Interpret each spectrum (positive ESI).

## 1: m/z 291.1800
79.0548 20 C6H7+
81.0705 6 C6H9+
83.0498 8 C5H7O+
85.0290 24 C4H5O2+
93.0704 27 C7H9+
95.0861 9 C7H11+
97.0653 24 C6H9O+
99.0445 11 C5H7O2+
101.0601 18 C5H9O2+
103.0394 7 C4H7O3+
105.0703 16 C8H9+
107.0859 100 C8H11+
111.0444 16 C6H7O2+
113.0600 25 C6H9O2+
115.0392 9 C5H7O3+
121.1014 49
123.0807 7 C8H11O+
125.0600 8 C7H9O2+
125.0963 10 C8H13O+
129.0547 15 C6H9O3+
131.0856 15 C10H11+
139.1118 62 C9H15O+
149.0961 87 C10H13O+
159.0652 27 C7H11O4+
167.1066 81
171.0655 11
223.1328 8 C13H19O3+ (loss of CH8O3)
241.1434 14 C13H21O4+ (loss of CH6O2)
Assignment: Ion C14H27O6+, likely [M+H]+ of C14H26O6; structure open. RT 5.7 min.

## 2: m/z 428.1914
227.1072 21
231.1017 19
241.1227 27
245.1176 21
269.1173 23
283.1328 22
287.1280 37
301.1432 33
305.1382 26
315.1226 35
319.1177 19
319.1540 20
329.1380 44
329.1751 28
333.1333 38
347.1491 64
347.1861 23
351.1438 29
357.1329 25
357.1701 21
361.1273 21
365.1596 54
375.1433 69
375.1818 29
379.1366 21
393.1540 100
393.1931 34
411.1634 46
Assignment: Ion C20H30NO9+, likely [M+NH4]+ of C20H26O9; structure open. RT 5.7 min.

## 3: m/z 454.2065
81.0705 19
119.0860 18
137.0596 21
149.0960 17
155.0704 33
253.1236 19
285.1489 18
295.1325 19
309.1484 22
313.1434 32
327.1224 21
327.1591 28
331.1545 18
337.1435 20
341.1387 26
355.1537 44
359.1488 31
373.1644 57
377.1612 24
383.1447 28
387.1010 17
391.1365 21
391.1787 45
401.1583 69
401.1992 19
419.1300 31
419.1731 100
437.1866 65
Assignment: Ion C22H32NO9+, likely [M+NH4]+ of C22H28O9; structure open. RT 5.7 min.

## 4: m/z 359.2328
81.0706 10 C6H9+
83.0499 11 C5H7O+
85.0404 10 C3H5N2O+
91.0547 12 C7H7+
93.0705 17 C7H9+
95.0496 12 C6H7O+
95.0861 12 C7H11+
105.0706 16 C8H9+
107.0859 26 C8H11+
109.0653 10 C7H9O+
119.0857 16 C9H11+
121.1015 12
122.0968 15 C8H12N+
123.0810 9 C8H11O+
133.1013 29
135.0807 21 C9H11O+
146.0963 10 C10H12N+
147.0809 10 C10H11O+
149.0962 31 C10H13O+
161.0963 30 C11H13O+
164.1069 15 C10H14NO+
176.1063 14
205.1340 61 C12H17N2O+
256.2272 40
313.1436 12
324.1519 16
341.1411 13
359.2342 100 C21H31N2O3+ precursor
Assignment: Ion C21H31N2O3+, likely [M+H]+ of C21H30N2O3; structure open. This scan alone may not settle the call. RT 5.5 min.

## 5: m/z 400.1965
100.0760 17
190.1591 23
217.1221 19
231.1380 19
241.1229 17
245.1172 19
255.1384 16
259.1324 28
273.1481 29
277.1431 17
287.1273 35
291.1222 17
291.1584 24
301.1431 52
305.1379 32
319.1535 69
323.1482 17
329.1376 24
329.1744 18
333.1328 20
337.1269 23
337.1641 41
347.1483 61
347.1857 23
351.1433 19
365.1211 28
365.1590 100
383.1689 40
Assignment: The ion is C19H30NO8+. RT 5.8 min.

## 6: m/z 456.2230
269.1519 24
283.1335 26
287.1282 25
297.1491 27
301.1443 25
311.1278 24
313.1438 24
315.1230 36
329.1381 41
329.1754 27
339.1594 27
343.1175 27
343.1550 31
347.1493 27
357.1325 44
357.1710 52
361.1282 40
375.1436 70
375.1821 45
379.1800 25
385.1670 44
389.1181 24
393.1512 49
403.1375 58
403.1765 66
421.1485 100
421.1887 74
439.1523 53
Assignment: Ion C22H34NO9+, likely [M+NH4]+ of C22H30O9; structure open. RT 5.5 min.

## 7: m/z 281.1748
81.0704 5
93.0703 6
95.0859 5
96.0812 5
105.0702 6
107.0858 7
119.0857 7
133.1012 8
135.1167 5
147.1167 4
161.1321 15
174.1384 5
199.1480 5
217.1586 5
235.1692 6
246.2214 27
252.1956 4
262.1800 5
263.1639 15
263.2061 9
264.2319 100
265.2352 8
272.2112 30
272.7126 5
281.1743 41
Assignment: Ion C16H25O4+, likely [M+H]+ of C16H24O4; structure open. Some main peaks are unassigned, so the spectrum may be mixed. RT 5.6 min.

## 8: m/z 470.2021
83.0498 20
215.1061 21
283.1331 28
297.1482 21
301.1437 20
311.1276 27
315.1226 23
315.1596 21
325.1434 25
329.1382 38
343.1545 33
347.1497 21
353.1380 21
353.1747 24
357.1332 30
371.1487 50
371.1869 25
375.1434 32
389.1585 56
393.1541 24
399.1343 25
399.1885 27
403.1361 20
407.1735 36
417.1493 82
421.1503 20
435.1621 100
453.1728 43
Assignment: Ion C22H32NO10+, likely [M+NH4]+ of C22H28O10; structure open. RT 5.5 min.

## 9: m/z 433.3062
81.0706 7 C6H9+
93.0705 7 C7H9+
95.0496 8 C6H7O+
95.0861 9 C7H11+
105.0703 8 C8H9+
107.0859 7 C8H11+
109.0651 6 C7H9O+
119.0857 8 C9H11+
121.1015 7
123.0802 6 C8H11O+
131.0862 5 C10H11+
133.1010 6
135.0806 6 C9H11O+
137.0599 5 C8H9O2+
145.1011 7
147.0807 6 C10H11O+
149.0962 6 C10H13O+
150.1284 5 C10H16N+
156.1022 6 C8H14NO2+
157.1021 5 C12H13+
161.0965 7 C11H13O+
161.1323 7 C12H17+
170.1175 8 C9H16NO2+
175.0747 5
369.1698 7
415.1796 13
415.2957 25 C25H39N2O3+ (loss of H2O)
433.3078 100 C25H41N2O4+ precursor
Assignment: Best ion formula, uncertain: C25H41N2O4+. RT 5.8 min.

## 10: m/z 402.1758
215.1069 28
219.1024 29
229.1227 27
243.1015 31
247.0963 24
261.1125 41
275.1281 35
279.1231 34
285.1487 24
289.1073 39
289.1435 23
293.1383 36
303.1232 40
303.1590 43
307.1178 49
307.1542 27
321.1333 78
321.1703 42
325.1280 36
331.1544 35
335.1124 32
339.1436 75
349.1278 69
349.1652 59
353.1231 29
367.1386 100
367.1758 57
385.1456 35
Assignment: Ion C18H28NO9+, likely [M+NH4]+ of C18H24O9; structure open. RT 5.5 min.

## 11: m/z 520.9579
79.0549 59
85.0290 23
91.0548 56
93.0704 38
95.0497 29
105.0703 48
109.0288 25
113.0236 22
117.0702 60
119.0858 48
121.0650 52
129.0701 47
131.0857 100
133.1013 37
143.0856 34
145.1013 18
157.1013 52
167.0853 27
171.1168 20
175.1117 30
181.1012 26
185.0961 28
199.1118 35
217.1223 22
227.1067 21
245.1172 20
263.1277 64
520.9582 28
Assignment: By mass alone: 157.1013 C12H13+, 143.0856 C11H11+, 131.0857 C10H11+, 129.0701 C10H9+, 121.0650 C8H9O+, 119.0858 C9H11+, 117.0702 C9H9+, 113.0236 C5H5O3+, 109.0288 C6H5O2+, 105.0703 C8H9+, 95.0497 C6H7O+, 93.0704 C7H9+, 91.0548 C7H7+, 85.0290 C4H5O2+, 79.0549 C6H7+. Formula: undetermined. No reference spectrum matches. RT 5.8 min.

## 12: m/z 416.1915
81.0705 17 C6H9+
109.0652 17 C7H9O+
111.0444 17 C6H7O2+
137.0598 32 C8H9O2+
149.0599 14 C9H9O2+
155.0704 58 C8H11O3+
167.0703 28 C9H11O3+
195.0652 42 C10H11O4+
213.0754 22
227.0902 25
229.1221 12
245.1016 100
257.1171 11 C16H17O3+
275.1281 13 C16H19O4+
289.1435 11 C17H21O4+
303.1230 20 C17H19O5+
317.1386 22 C18H21O5+ (loss of CH9NO4)
317.1748 12
321.1337 20 C17H21O6+ (loss of C2H9NO3)
335.1492 32 C18H23O6+ (loss of CH7NO3)
339.1425 14
349.1281 14
353.1599 23 C18H25O7+ (loss of CH5NO2)
363.1434 31
363.1812 15
367.1393 12 C18H23O8+ (loss of CH7NO)
381.1540 45
399.1655 18 C19H27O9+ (loss of NH3)
Assignment: Ion C19H30NO9+, likely [M+NH4]+ of C19H26O9; structure open. RT 5.6 min.

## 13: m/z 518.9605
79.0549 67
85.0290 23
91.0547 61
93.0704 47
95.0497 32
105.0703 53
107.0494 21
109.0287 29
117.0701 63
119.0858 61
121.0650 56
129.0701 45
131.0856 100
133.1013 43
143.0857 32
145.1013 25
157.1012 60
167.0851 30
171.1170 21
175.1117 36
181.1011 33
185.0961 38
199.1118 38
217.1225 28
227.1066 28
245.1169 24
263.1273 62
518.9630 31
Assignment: By mass alone: 171.1170 C13H15+, 143.0857 C11H11+, 131.0856 C10H11+, 129.0701 C10H9+, 121.0650 C8H9O+, 119.0858 C9H11+, 117.0701 C9H9+, 109.0287 C6H5O2+, 107.0494 C7H7O+, 105.0703 C8H9+, 95.0497 C6H7O+, 93.0704 C7H9+, 91.0547 C7H7+, 85.0290 C4H5O2+, 79.0549 C6H7+. Formula: undetermined. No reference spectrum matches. RT 5.8 min.

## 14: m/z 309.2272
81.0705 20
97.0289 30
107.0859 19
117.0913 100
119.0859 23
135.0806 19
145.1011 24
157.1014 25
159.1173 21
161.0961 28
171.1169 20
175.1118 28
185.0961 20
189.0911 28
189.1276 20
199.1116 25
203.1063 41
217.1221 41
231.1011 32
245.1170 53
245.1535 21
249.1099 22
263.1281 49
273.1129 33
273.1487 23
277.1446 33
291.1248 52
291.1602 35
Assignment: Ion C15H33O6+, likely [M+H]+ of C15H32O6; structure open. Some main peaks are unassigned, so the spectrum may be mixed. RT 5.5 min.

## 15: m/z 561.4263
79.0547 1 C6H7+
81.0705 2 C6H9+
93.0704 2 C7H9+
95.0496 1 C6H7O+
95.0861 1 C7H11+
96.0812 3 C6H10N+
105.0703 2 C8H9+
107.0857 2 C8H11+
109.0654 1 C7H9O+
119.0860 2 C9H11+
122.0970 1 C8H12N+
124.1124 1 C8H14N+
131.0860 1 C10H11+
133.1013 3
140.1071 3 C8H14NO+
147.1172 1 C11H15+
153.1144 2
166.1232 1 C10H16NO+
246.2216 7 C17H28N+
262.2170 1 C17H28NO+
264.2323 20 C17H30NO+
321.2543 2 C19H33N2O2+
507.3953 1 C33H51N2O2+ (loss of 3 H2O)
508.3782 3
525.4049 5
526.3904 6 C33H52NO4+ (loss of H2O + NH3)
543.4156 24
561.4263 100 C33H57N2O5+ precursor
Assignment: The ion is C33H57N2O5+. RT 5.6 min.

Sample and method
Source given for the study: environmental samples
Instrument: Q Exactive
Preparation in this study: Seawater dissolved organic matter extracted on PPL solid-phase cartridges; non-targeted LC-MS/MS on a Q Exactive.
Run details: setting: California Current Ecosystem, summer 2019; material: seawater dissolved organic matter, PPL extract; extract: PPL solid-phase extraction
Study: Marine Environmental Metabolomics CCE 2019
